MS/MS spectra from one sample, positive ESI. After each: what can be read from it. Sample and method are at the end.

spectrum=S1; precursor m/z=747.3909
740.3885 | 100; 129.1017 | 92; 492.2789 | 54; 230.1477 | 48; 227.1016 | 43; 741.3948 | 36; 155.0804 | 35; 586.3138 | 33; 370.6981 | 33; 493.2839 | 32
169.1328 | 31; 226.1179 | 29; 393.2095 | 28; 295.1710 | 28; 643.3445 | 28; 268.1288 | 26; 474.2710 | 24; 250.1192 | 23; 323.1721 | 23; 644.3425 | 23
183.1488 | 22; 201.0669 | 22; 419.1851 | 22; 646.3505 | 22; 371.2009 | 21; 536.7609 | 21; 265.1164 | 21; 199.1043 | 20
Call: Unassigned. Observed at 236 s.

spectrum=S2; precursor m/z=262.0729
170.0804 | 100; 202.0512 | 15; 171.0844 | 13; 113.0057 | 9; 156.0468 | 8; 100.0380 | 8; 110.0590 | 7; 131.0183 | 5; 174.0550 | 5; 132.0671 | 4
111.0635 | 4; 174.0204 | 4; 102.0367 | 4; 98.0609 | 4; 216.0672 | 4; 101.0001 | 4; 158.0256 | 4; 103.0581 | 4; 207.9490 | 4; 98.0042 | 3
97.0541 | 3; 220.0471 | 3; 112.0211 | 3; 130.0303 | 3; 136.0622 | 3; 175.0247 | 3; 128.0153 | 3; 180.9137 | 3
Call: Tentative formulas, best first: C10H16NO5S+ 0.56. Top candidate: [M+H]+ of C10H15NO5S. Assuming C10H16NO5S+: peaks explained: 202.0512 C8H12NO3S+, 174.0550 C10H8NO2+, 174.0204 C6H8NO3S+, 170.0804 C8H12NO3+, 156.0468 C7H10NOS+, 113.0057 C5H5OS+, 110.0590 C6H8NO+, 100.0380 C4H6NO2+. Losses from the precursor: C2H4O2 to 202.0512. Observed at 240 s.

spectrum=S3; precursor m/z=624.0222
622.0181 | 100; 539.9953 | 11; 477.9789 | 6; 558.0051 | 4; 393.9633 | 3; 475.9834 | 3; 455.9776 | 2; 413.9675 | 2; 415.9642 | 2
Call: Reads as inorganic or metal-containing ion. This scan alone may not settle the call. Confidence 0.77. Observed at 270 s.

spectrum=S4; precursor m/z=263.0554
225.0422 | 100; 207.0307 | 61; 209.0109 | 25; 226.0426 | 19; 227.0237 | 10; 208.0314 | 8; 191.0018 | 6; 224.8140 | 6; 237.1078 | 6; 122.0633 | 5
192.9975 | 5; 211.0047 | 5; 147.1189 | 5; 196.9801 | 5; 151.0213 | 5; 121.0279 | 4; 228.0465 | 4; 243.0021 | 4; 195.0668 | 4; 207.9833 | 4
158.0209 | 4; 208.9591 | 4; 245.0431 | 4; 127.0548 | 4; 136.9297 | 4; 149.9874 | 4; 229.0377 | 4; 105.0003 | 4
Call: Reads as siloxane background ion. This scan alone may not settle the call. Confidence 0.93. Observed at 388 s.

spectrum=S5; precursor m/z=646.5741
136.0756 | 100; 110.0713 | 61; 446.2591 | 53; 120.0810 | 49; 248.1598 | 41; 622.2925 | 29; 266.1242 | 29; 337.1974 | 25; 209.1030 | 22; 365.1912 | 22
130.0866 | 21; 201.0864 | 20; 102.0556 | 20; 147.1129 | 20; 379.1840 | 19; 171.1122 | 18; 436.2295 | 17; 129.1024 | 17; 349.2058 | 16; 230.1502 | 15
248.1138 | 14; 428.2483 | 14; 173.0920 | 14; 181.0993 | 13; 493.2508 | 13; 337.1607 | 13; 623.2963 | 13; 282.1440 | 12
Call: Small ions: 130.0866 C6H12NO2+, 120.0810 C8H10N+, 102.0556 C4H8NO2+. Commonly read as 120.0810 (phenylalanine immonium), though other structures fit. Observed at 329 s.

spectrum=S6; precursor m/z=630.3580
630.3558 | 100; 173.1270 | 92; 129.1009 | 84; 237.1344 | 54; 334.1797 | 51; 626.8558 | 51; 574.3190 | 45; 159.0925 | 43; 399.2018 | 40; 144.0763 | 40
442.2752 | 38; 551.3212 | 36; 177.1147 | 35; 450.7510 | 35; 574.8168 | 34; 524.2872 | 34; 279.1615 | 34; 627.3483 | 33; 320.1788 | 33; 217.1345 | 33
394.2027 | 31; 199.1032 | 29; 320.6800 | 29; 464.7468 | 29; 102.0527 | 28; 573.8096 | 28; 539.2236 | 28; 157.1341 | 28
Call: Small ions: 157.1341 C8H17N2O+. Observed at 302 s.

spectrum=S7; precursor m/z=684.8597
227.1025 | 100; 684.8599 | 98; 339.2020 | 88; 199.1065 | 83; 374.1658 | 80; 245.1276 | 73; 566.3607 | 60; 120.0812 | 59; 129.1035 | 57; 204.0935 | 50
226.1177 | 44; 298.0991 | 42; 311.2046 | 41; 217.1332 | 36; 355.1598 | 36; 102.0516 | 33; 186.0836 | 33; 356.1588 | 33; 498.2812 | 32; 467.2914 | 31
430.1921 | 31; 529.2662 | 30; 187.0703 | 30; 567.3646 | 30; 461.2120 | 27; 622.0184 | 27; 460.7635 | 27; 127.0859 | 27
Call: Small ions: 120.0812 C8H10N+. Commonly read as 120.0812 (phenylalanine immonium), though other structures fit. Observed at 243 s.

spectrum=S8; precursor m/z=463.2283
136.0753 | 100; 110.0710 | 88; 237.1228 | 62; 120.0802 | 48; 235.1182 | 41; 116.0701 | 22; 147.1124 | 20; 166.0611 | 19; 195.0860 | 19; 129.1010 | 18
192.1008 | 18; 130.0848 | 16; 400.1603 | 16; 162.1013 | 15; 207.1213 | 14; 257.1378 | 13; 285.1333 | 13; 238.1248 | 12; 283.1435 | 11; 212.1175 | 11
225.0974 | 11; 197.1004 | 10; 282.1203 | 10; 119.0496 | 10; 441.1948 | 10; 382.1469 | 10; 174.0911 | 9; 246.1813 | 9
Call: Tentative formulas, best first: C20H35N2O10+ 0.20. Small ions: 120.0802 C8H10N+, 116.0701 C5H10NO2+. Commonly read as 120.0802 (phenylalanine immonium), though other structures fit. Observed at 257 s.

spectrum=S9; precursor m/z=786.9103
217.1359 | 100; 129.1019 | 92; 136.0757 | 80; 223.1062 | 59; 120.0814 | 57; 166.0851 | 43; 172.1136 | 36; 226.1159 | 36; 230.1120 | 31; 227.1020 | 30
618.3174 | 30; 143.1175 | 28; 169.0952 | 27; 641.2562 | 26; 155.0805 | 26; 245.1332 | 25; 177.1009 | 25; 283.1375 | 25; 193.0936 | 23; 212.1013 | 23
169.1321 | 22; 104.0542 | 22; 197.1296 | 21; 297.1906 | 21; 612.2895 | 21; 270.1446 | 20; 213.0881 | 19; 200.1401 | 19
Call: Small ions: 120.0814 C8H10N+. Commonly read as 120.0814 (phenylalanine immonium), though other structures fit. Observed at 343 s.

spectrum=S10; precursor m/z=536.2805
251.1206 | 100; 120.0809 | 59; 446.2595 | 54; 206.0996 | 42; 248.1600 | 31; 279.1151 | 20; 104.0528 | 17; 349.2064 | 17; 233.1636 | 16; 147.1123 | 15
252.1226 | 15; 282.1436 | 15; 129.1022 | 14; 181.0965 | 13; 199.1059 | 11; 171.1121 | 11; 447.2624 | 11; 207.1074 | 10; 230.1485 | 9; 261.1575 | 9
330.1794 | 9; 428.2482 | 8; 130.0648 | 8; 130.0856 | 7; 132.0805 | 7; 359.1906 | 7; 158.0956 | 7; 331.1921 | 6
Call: Best ion formula, uncertain: C28H42NO9+. This spectrum alone may not be enough to confirm it. Much of the strong signal is not assigned to this ion. Observed at 281 s.

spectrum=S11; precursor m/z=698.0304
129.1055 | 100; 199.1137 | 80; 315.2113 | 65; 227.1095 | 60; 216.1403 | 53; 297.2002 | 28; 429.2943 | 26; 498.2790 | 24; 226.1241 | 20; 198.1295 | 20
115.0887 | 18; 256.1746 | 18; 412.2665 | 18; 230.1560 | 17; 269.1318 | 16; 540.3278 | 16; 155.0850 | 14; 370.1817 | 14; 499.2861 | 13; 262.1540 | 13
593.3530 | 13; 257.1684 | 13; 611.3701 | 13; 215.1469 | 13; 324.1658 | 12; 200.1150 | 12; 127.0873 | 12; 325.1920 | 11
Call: Small ions: 155.0850 C12H11+, 127.0873 C6H11N2O+. Observed at 228 s.

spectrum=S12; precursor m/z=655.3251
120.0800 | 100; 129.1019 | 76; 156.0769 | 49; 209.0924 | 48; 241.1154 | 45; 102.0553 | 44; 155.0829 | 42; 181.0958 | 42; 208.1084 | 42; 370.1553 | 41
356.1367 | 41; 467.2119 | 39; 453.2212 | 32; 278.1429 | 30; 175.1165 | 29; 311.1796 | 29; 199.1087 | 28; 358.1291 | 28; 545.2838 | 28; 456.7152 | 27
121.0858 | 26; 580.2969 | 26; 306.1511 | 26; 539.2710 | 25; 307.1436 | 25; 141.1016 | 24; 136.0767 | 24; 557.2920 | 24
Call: Losses from the precursor: C2H5NO2 to 580.2969. Small ions: 102.0553 C4H8NO2+. Observed at 258 s.

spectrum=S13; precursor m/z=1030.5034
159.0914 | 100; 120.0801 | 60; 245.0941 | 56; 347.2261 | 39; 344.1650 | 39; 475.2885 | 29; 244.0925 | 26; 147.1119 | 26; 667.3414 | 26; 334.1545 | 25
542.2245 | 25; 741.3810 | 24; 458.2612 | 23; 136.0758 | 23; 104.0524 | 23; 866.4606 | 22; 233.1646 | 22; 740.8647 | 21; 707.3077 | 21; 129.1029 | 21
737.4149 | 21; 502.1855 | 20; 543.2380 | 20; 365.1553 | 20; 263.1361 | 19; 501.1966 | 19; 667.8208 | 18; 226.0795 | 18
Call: No annotation. Observed at 419 s.

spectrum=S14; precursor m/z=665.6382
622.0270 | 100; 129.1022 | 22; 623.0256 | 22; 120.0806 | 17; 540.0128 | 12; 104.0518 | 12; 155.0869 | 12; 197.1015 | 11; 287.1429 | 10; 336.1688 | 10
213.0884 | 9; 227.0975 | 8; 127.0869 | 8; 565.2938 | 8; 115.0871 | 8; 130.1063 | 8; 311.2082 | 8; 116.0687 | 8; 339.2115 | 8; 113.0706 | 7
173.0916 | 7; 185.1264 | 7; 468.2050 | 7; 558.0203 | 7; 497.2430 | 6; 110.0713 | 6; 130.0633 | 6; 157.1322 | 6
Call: Small ions: 120.0806 C8H10N+, 115.0871 C5H11N2O+, 113.0706 C5H9N2O+. Commonly read as 120.0806 (phenylalanine immonium), though other structures fit. Observed at 297 s.

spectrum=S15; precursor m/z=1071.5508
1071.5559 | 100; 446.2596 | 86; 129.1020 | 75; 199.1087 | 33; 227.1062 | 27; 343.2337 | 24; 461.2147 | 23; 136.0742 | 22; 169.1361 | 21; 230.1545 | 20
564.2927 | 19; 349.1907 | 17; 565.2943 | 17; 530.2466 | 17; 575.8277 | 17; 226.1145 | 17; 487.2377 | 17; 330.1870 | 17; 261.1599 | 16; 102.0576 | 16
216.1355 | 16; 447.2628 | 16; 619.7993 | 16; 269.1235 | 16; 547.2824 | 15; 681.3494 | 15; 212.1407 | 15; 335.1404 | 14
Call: Best ion formula, uncertain: C51H79N10O13S+. This scan alone may not settle the call. Confidence 0.73. Observed at 283 s.
Annotated peaks: 230.1545 C15H20NO+; 1071.5559 precursor

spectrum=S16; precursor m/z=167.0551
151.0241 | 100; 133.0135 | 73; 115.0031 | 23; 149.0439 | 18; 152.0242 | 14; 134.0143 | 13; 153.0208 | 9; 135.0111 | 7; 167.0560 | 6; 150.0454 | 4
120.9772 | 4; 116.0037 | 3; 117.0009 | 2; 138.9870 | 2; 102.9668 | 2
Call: Best ion formula, uncertain: C5H11O6+. This scan alone may not settle the call. Confidence 0.83. Observed at 222 s.
Annotated peaks: 115.0031 C4H3O4+ loss of CH8O2; 133.0135 C4H5O5+ loss of CH6O; 149.0439 C5H9O5+ loss of H2O; 151.0241 C4H7O6+ loss of CH4; 167.0560 precursor
Possible structures for C5H10O6 [M+H]+ (probability): Xylonic acid, O=C(O)C(O)C(O)C(O)CO (25%); Xylan,Birch, OC1OC(O)C(O)C(O)C1O (3%); not listed (72%)

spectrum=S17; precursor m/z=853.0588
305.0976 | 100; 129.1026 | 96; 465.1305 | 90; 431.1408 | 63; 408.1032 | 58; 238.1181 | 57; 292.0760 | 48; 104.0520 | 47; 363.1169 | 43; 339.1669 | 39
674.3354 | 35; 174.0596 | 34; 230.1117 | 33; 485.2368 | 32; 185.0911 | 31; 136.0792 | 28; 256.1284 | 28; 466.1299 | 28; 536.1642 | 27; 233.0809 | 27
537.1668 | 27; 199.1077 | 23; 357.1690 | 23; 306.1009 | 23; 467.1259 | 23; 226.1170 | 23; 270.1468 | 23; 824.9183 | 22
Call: Not annotated. Observed at 265 s.

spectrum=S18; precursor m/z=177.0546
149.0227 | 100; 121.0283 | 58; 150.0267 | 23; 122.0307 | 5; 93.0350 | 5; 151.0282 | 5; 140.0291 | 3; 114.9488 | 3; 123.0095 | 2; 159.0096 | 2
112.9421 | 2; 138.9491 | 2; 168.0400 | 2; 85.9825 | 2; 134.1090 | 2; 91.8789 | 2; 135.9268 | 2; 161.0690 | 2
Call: Composition C10H9O3+; not identified further. This scan alone may not settle the call. Confidence 0.98. Observed at 435 s.
Annotated peaks: 121.0283 C7H5O2+ loss of C3H4O; 149.0227 C8H5O3+ loss of C2H4
Possible structures for C10H10O4 [M+H-H2O]+ (probability): Monoethyl phthalate, CCOC(=O)c1ccccc1C(=O)O (32%); not listed (68%)

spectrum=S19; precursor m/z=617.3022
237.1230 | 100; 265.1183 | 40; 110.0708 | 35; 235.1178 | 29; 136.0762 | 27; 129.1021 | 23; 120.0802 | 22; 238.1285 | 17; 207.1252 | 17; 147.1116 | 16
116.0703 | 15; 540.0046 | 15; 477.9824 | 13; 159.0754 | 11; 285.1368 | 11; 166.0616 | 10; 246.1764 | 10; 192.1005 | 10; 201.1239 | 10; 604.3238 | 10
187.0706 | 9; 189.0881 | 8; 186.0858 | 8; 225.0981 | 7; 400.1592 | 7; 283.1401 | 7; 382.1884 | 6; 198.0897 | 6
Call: Small ions: 147.1116 C6H15N2O2+, 136.0762 C8H10NO+, 120.0802 C8H10N+, 116.0703 C5H10NO2+. Commonly read as 136.0762 (tyrosine immonium), 120.0802 (phenylalanine immonium), though other structures fit. Observed at 259 s.

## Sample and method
Species: Homo sapiens
Mass spectrometer: maXis
Run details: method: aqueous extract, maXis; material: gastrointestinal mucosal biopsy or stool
Data set: Human dataset
Repository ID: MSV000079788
